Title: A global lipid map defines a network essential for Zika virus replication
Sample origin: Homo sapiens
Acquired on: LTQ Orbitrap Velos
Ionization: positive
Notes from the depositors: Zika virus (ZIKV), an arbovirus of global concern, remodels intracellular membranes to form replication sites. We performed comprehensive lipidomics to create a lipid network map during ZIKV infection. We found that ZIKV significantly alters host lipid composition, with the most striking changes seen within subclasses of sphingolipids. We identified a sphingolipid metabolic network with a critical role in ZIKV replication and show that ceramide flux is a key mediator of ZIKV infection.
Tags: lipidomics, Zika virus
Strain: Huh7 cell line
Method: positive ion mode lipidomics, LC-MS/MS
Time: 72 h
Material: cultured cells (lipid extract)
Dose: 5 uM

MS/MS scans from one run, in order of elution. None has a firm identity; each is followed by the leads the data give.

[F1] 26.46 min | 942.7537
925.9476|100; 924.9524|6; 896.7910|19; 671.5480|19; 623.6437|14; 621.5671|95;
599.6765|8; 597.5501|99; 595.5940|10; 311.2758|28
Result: Tentative composition C61H100NO6+.

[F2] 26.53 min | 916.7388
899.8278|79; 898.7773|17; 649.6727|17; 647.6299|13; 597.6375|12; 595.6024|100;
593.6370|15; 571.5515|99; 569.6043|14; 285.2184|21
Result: Assigned ions: 595.6024 C39H79O3+, 569.6043 C41H77+. Tentative composition C59H98NO6+.

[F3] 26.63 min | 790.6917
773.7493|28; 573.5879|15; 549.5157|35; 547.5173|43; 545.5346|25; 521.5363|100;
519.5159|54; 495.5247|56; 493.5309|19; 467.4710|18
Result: Tentative composition C49H92NO6+.

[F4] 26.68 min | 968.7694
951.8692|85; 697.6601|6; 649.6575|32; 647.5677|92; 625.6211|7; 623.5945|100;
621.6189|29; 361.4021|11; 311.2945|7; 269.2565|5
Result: Peaks explained: 621.6189 C41H81O3+, 311.2945 C20H39O2+. Tentative composition C63H102NO6+.

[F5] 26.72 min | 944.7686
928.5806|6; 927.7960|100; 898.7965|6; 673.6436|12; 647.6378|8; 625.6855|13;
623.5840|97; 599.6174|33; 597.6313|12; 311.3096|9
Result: Tentative composition C61H102NO6+.

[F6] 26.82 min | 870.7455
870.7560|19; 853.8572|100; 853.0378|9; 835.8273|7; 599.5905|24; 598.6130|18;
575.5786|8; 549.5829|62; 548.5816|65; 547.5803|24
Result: Tentative composition C55H98NO6+. The selected precursor is its M+2 isotope peak.

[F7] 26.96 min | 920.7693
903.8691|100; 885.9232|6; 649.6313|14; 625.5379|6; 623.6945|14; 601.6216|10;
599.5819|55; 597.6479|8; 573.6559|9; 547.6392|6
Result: Tentative composition C59H102NO6+. Some main peaks are unassigned, so the spectrum may be mixed.

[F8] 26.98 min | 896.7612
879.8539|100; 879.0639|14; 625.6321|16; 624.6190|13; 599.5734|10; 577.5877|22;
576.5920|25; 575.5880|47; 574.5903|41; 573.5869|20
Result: Tentative composition C57H100NO6+. The selected precursor is its M+2 isotope peak.
